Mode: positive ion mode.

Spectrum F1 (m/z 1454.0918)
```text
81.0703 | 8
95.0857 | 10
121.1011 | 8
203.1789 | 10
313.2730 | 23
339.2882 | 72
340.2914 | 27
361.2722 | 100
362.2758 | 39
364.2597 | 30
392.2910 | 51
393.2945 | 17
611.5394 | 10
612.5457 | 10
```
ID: Small ions: 121.1011 C9H13+, 95.0857 C7H11+, 81.0703 C6H9+. It comes off at 10.7 min. CE 25.

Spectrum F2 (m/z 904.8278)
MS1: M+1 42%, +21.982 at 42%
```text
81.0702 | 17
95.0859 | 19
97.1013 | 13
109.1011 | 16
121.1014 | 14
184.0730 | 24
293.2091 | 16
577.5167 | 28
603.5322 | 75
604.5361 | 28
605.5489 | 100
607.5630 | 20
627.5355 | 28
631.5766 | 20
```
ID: Best ion formula, uncertain: C57H110NO6+. Class: Glycerolipids. It comes off at 11.4 min. CE 25.
Annotated peaks: 605.5489 C39H73O4+; 184.0730 C9H12O4+•; 121.1014 C9H13+; 109.1011 C8H13+; 97.1013 C7H13+; 95.0859 C7H11+; 81.0702 C6H9+

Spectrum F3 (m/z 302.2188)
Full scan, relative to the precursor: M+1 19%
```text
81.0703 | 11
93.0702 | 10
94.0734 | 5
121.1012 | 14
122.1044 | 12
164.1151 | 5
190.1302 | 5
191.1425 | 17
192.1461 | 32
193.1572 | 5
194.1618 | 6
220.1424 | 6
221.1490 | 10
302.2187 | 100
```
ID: Small ions: 121.1012 C9H13+, 93.0702 C7H9+, 81.0703 C6H9+. It comes off at 10.7 min. CE 25.

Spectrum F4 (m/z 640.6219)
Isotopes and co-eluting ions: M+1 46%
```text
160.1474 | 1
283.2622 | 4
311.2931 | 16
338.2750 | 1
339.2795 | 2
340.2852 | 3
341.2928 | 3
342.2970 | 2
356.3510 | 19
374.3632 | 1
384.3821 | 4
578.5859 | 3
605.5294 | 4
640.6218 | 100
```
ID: Best ion formula, uncertain: C40H82NO4+. A better scan would help confirm this. It comes off at 11.1 min. CE 25.

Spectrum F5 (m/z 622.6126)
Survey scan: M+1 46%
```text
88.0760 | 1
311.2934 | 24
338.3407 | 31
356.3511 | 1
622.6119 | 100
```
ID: The ion is C40H80NO3+. It comes off at 11.7 min. CE 25.

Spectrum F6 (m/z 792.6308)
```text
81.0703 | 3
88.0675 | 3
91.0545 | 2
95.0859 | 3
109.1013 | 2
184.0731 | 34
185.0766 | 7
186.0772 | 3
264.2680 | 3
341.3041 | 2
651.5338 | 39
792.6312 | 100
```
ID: Small ions: 95.0859 C7H11+, 81.0703 C6H9+. The spectrum may be mixed. It comes off at 11.8 min. CE 25.

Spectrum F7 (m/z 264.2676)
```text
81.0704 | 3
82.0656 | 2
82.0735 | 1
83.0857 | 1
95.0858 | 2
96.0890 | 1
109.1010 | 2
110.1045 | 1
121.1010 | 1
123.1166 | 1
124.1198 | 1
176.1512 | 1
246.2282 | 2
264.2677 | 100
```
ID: Best ion formula, uncertain: C18H34N+. May be an in-source fragment. It comes off at 11.1 min. CE 25.
Annotated peaks: 264.2677 C18H34N+ precursor; 123.1166 C9H15+; 121.1010 C9H13+; 109.1010 C8H13+; 95.0858 C7H11+; 83.0857 C6H11+; 82.0656 C5H8N+; 81.0704 C6H9+

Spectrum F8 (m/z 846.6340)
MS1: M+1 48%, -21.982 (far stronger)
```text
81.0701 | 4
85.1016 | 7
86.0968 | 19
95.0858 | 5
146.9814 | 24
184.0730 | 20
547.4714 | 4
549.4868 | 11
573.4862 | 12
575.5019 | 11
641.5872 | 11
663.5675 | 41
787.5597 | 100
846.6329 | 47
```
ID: The ion is C50H89NO7P+. Class: Glycerophospholipids. A better scan would help confirm this. It comes off at 11.6 min. CE 25.
Annotated peaks: 846.6329 C50H89NO7P+ precursor; 663.5675 C38H80O6P+; 641.5872 C43H77O3+; 575.5019 C37H67O4+; 573.4862 C37H65O4+; 549.4868 C35H65O4+; 547.4714 C35H63O4+; 184.0730 C5H15NO4P+; 95.0858 C7H11+; 86.0968 C5H12N+; 85.1016 C6H13+; 81.0701 C6H9+

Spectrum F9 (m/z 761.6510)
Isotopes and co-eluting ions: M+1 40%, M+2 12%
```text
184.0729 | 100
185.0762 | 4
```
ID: Likely formula C43H89N2O6P ([M+H]+, ion C43H90N2O6P+). It comes off at 11.2 min. CE 25.
Annotated peaks: 184.0729 C5H15NO4P+

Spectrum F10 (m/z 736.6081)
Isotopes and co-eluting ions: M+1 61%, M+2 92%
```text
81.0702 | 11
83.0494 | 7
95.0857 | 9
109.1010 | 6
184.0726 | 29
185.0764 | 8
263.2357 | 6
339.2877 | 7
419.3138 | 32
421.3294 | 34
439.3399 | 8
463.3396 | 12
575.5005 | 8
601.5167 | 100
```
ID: Small ions: 109.1010 C8H13+, 95.0857 C7H11+, 83.0494 C5H7O+, 81.0702 C6H9+. It comes off at 11.3 min. CE 25.

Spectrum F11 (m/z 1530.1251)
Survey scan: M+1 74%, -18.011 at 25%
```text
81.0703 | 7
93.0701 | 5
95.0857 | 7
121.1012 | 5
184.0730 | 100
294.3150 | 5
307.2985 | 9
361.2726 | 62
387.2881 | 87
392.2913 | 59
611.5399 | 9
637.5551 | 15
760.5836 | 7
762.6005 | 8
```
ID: Likely the lipid PE O-38:4 (C43H80NO7P, [2M+Na]+). This ion alone may not settle the call. It comes off at 10.7 min. CE 25.
Annotated peaks: 387.2881 C23H40NaO3+; 361.2726 C21H38NaO3+; 307.2985 C19H40NaO+; 294.3150 C20H40N+; 121.1012 C9H13+; 95.0857 C7H11+; 93.0701 C7H9+; 81.0703 C6H9+

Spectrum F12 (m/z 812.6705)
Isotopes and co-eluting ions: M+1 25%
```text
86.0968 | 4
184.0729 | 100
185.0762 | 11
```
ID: Likely the lipid SM 42:3;O2 (C47H91N2O6P, [M+H]+). What was isolated is the M+1 isotope of that ion. It comes off at 11.2 min. CE 25.

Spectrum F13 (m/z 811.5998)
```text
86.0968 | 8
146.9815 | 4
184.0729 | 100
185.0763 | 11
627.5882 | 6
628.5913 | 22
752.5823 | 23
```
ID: Likely the lipid PC 38:4 (C46H84NO8P, [M+H]+). What was isolated is the M+1 isotope of that ion. The spectrum may be mixed. It comes off at 12.1 min. CE 25.

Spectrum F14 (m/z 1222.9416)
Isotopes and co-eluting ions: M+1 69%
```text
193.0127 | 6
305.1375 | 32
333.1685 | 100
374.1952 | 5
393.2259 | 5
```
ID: The ion is C74H128NO12+. This ion alone may not settle the call. It comes off at 11.8 min. CE 25.

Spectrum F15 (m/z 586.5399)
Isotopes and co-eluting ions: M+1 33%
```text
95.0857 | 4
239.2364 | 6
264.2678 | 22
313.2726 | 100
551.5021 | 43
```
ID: The ion is C35H72NO5+. It comes off at 11.9 min. CE 25.

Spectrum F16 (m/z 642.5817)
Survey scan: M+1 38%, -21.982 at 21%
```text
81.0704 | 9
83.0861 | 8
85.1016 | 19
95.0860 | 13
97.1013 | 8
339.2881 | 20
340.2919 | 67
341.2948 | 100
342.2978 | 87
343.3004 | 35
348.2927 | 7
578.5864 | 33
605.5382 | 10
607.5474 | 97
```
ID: Precursor loses H2O + NH3 to 607.5474. Small ions: 97.1013 C7H13+, 95.0860 C7H11+, 85.1016 C6H13+, 83.0861 C6H11+, 81.0704 C6H9+. It comes off at 12.1 min. CE 25.

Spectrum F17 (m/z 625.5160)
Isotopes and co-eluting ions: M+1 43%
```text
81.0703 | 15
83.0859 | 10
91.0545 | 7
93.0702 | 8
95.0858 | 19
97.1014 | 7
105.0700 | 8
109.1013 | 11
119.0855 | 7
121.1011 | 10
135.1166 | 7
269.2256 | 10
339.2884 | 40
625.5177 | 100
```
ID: The ion is C41H69O4+. Class: Glycerolipids. It comes off at 10.8 min. CE 25.
Annotated peaks: 625.5177 C41H69O4+ precursor; 269.2256 C20H29+; 135.1166 C10H15+; 121.1011 C9H13+; 119.0855 C9H11+; 109.1013 C8H13+; 105.0700 C8H9+; 97.1014 C7H13+; 95.0858 C7H11+; 93.0702 C7H9+; 91.0545 C7H7+; 83.0859 C6H11+; 81.0703 C6H9+

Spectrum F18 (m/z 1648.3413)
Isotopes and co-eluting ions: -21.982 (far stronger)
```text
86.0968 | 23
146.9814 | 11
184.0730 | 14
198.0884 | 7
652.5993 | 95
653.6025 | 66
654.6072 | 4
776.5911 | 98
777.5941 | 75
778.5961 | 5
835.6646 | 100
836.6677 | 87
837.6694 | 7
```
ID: The ion is C94H186N4NaO12P2+. This ion alone may not settle the call. Some main peaks are unassigned, so the spectrum may be mixed. It comes off at 11.9 min. CE 25.

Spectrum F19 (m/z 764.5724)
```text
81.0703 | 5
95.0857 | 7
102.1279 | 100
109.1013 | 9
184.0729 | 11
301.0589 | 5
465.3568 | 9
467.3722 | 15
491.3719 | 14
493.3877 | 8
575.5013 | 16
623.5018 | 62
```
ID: Small ions: 109.1013 C8H13+, 102.1279 C6H16N+, 95.0857 C7H11+, 81.0703 C6H9+. The spectrum may be mixed. It comes off at 11.8 min. CE 25.

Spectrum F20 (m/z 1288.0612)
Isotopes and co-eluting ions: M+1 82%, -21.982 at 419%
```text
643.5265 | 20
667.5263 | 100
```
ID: Best ion formula, uncertain: C80H144NaO10+. This ion alone may not settle the call. Some main peaks are unassigned, so the spectrum may be mixed. It comes off at 12.1 min. CE 25.

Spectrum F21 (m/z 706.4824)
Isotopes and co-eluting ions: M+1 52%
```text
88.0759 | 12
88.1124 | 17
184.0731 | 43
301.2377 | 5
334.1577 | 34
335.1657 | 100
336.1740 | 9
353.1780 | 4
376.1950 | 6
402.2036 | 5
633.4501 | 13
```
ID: Small ions: 88.1124 C5H14N+, 88.0759 C4H10NO+. It comes off at 11.1 min. CE 25.

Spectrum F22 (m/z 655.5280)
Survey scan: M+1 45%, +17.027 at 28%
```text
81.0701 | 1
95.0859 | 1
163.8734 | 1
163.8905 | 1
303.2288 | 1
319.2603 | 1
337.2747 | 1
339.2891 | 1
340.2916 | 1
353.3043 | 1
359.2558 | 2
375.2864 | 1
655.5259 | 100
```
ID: Best ion formula, uncertain: C40H72NaO5+. It comes off at 11.6 min. CE 25.
Annotated peaks: 655.5259 C40H72NaO5+ precursor; 375.2864 C22H40NaO3+; 359.2558 C21H36NaO3+; 339.2891 C21H39O3+; 337.2747 C21H37O3+; 319.2603 C19H36NaO2+; 303.2288 C18H32NaO2+; 95.0859 C7H11+; 81.0701 C6H9+

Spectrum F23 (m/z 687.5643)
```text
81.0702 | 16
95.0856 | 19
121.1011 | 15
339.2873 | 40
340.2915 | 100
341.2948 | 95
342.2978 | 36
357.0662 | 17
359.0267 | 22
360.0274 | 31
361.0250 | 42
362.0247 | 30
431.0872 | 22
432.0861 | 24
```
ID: Small ions: 121.1011 C9H13+, 95.0856 C7H11+, 81.0702 C6H9+. It comes off at 10.6 min. CE 25.

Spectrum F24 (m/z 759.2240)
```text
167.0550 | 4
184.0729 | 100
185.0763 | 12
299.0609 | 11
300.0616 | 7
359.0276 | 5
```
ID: Candidate ion formulas, none certain: C32H43N2O17S+ (97% of fragment height). It comes off at 11.9 min. CE 25.

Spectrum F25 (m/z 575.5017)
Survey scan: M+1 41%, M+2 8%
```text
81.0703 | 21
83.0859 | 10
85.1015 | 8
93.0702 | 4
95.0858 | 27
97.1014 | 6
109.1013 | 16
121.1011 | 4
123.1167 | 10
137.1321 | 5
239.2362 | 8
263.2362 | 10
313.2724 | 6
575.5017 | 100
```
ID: Likely formula C37H68O5 ([M+H-H2O]+, ion C37H67O4+). Class: Glycerolipids. It comes off at 11.0 min. CE 25.
Annotated peaks: 575.5017 C37H67O4+ precursor; 137.1321 C10H17+; 123.1167 C9H15+; 121.1011 C9H13+; 109.1013 C8H13+; 97.1014 C7H13+; 95.0858 C7H11+; 93.0702 C7H9+; 85.1015 C6H13+; 83.0859 C6H11+; 81.0703 C6H9+

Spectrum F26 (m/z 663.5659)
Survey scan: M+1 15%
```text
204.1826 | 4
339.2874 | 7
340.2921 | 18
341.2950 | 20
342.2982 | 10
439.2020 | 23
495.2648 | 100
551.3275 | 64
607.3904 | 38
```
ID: Best ion formula, uncertain: C40H75N2O5+. This ion alone may not settle the call. Some main peaks are unassigned, so the spectrum may be mixed. It comes off at 10.9 min. CE 25.

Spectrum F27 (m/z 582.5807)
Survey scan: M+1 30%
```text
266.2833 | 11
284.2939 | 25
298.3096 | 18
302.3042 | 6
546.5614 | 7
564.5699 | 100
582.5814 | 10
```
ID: Tentatively the lipid Cer 37:0;O2 (C37H75NO3, [M+H]+). It comes off at 12.1 min. CE 25.
Annotated peaks: 582.5814 C37H76NO3+ precursor; 564.5699 C37H74NO2+ (H2O lost); 546.5614 C37H72NO+ (2 H2O lost)

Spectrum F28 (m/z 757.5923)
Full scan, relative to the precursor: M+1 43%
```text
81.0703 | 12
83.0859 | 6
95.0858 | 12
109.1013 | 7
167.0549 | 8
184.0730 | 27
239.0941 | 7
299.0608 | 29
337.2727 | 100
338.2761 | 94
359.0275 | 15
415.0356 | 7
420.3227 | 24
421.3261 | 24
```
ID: The ion is C43H83NO7P+. What was isolated is the M+1 isotope of that ion. It comes off at 12.0 min. CE 25.

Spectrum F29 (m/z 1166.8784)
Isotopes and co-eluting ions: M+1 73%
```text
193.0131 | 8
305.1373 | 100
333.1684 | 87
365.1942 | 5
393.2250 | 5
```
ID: The ion is C70H120NO12+. This ion alone may not settle the call. It comes off at 10.6 min. CE 25.

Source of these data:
Mass spectrometer: Thermo Q Exactive Plus Orbitrap
Study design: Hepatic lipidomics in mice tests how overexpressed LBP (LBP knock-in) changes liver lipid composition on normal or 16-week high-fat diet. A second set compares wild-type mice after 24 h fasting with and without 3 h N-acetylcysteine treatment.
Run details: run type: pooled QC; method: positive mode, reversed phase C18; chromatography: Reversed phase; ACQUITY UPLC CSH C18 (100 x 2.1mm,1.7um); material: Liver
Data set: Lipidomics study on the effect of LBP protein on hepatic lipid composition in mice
